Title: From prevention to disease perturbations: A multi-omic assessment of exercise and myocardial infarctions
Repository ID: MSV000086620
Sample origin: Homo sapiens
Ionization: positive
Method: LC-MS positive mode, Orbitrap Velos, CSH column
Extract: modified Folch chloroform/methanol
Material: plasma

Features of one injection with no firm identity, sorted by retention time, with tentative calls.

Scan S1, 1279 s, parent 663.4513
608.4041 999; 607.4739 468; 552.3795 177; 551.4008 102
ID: Ion formula C42H64O4P+; adduct and structure open. A better scan would help confirm this.

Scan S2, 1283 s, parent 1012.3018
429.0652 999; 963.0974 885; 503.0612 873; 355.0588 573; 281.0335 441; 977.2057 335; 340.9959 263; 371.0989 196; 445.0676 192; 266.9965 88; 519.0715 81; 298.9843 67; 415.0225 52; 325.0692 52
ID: Likely siloxane background ion. A better scan would help confirm this. (p = 0.93)

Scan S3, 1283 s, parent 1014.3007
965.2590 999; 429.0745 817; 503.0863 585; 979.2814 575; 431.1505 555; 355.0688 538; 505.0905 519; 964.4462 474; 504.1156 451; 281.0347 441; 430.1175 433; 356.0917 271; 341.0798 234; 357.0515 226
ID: Likely siloxane background ion. A better scan would help confirm this. (p = 0.93)

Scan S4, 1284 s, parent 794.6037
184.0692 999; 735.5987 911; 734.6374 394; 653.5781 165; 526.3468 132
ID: Ion formula C46H85NO7P+; adduct and structure open.

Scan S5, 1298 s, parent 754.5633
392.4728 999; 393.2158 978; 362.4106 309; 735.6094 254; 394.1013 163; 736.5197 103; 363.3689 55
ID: Best ion formula, uncertain: C43H79NO7P+. What was isolated is the M+2 isotope of that ion.

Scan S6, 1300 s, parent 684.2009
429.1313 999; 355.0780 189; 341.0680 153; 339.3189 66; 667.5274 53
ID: Likely siloxane background ion. A better scan would help confirm this. (p = 0.93)

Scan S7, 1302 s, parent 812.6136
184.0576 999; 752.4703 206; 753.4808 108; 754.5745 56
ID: Best ion formula, uncertain: C46H87NO8P+.

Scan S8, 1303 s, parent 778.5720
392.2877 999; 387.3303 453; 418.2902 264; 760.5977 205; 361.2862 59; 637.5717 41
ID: Best ion formula, uncertain: C45H81NO7P+. A better scan would help confirm this.

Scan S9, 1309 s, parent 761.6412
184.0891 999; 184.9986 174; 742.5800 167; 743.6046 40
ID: A weak lead: SM 38:1;O2, C43H87N2O6P, [M+H]+. What was isolated is the M+2 isotope of that ion. (p = 0.60)

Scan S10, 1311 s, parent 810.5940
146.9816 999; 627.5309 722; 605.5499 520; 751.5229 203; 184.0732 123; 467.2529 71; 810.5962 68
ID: Ion formula C44H86NNaO8P+; adduct and structure open. A better scan would help confirm this. (p = 0.92).
Fragment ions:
  810.5962 = precursor
  751.5229 = C41H77NaO8P+ (C3H9N lost)
  627.5309 = C39H72NaO4+
  605.5499 = C39H73O4+
  467.2529 = C23H41NaO6P+
  146.9816 = C2H5NaO4P+

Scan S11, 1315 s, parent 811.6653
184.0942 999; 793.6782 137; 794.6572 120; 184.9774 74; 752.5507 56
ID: Best ion formula, uncertain: C47H92N2O6P+. A better scan would help confirm this.

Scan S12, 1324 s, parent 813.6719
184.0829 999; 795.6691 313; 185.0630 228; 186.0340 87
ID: Best ion formula, uncertain: C47H92N2O6P+. What was isolated is the M+2 isotope of that ion.

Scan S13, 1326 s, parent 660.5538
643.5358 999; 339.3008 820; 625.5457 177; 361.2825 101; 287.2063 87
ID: Best ion formula, uncertain: C41H74NO5+. A better scan would help confirm this.

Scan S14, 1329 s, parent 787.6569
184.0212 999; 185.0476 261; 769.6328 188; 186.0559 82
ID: Best ion formula, uncertain: C45H90N2O6P+. What was isolated is the M+2 isotope of that ion.

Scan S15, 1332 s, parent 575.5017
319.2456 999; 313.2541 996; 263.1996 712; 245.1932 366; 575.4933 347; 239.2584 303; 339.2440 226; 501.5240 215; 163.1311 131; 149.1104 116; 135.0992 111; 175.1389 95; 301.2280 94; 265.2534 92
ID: Best ion formula, uncertain: C37H67O4+. A better scan would help confirm this. Some main peaks are unassigned, so the spectrum may be mixed.

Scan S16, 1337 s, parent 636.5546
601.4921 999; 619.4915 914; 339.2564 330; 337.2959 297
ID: Best ion formula, uncertain: C39H74NO5+. Some main peaks are unassigned, so the spectrum may be mixed.

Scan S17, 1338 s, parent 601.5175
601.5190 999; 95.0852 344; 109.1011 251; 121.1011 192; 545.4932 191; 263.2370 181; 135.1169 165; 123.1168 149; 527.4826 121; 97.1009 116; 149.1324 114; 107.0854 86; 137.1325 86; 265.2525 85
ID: Best ion formula, uncertain: C39H69O4+. (p = 0.85).
Fragment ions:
  601.5190 = precursor
  545.4932 = C36H65O3+ (C3H4O lost)
  527.4826 = C36H63O2+ (C3H6O2 lost)
  265.2525 = C18H33O+
  263.2370 = C18H31O+
  149.1324 = C11H17+
  137.1325 = C10H17+
  135.1169 = C10H15+
  123.1168 = C9H15+
  121.1011 = C9H13+
  109.1011 = C8H13+
  107.0854 = C8H11+
  97.1009 = C7H13+
  95.0852 = C7H11+

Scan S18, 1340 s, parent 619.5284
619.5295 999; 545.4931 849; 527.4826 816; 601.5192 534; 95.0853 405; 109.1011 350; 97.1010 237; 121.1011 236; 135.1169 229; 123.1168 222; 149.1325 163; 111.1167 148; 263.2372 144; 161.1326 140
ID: Best ion formula, uncertain: C39H71O5+.
Fragment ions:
  619.5295 = precursor
  601.5192 = C39H69O4+ (H2O lost)
  545.4931 = C36H65O3+ (C3H6O2 lost)
  527.4826 = C36H63O2+ (C3H8O3 lost)
  263.2372 = C18H31O+
  161.1326 = C12H17+
  149.1325 = C11H17+
  135.1169 = C10H15+
  123.1168 = C9H15+
  121.1011 = C9H13+
  111.1167 = C8H15+
  109.1011 = C8H13+
  97.1010 = C7H13+
  95.0853 = C7H11+

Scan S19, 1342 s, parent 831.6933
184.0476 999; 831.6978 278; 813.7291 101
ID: C47H96N2O7P+; most likely C47H95N2O7P as [M+H]+. No structure assigned. A better scan would help confirm this. (p = 0.78).
Fragment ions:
  831.6978 = precursor
  184.0476 = C7H8N2O4+•

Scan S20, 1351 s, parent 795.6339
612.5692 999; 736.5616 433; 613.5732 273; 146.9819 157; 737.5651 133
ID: C44H89N2NaO6P+; most likely C44H89N2O6P as [M+Na]+. No structure assigned. (p = 0.78).
Fragment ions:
  736.5616 = C41H80NNaO6P+ (C3H9N lost)
  146.9819 = C2H5NaO4P+

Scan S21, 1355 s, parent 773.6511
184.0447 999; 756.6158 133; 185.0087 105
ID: Ion formula C44H90N2O6P+; adduct and structure open. A better scan would help confirm this.

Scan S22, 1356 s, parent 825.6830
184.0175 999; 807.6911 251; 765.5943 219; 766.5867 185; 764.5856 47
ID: Probably SM 43:3;O2, C48H93N2O6P, as [M+H]+. A better scan would help confirm this. (p = 0.85)

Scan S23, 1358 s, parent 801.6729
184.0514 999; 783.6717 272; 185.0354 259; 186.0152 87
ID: A weak lead: SM 41:2;O2, C46H91N2O6P, [M+H]+. What was isolated is the M+2 isotope of that ion. (p = 0.70)

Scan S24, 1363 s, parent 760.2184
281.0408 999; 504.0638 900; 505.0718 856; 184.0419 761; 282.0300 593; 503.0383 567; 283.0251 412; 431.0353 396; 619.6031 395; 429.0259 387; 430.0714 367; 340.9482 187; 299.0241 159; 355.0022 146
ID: Likely siloxane background ion. A better scan would help confirm this. (p = 0.93)

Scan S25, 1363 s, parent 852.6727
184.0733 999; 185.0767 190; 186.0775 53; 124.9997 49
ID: Probably PC O-42:5, C50H92NO7P, as [M+H]+. What was isolated is the M+2 isotope of that ion. (p = 0.89)

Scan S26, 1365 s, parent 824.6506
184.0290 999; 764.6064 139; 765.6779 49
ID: Best ion formula, uncertain: C48H91NO7P+. A better scan would help confirm this. (p = 0.88).
Fragment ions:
  764.6064 = C46H85O6P+•
  184.0290 = C8H9O3P+•

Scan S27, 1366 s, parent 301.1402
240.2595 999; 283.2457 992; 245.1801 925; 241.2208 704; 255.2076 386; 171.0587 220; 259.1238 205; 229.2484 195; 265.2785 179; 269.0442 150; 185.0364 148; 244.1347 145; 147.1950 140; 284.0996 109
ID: Best ion formula, uncertain: C16H22NaO4+. A better scan would help confirm this.

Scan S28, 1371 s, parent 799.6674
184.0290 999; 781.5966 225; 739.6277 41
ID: C46H92N2O6P+; most likely C46H91N2O6P as [M+H]+. No structure assigned. A better scan would help confirm this. (p = 0.75).
Fragment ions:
  184.0290 = C8H9O3P+•

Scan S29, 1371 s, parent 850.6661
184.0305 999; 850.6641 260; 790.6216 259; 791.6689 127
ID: Probably PC O-42:5, C50H92NO7P, as [M+H]+. A better scan would help confirm this. (p = 0.75).
Fragment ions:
  850.6641 = precursor
  791.6689 = C49H92O5P+ (CHNO2 lost)
  790.6216 = C48H87O6P+•
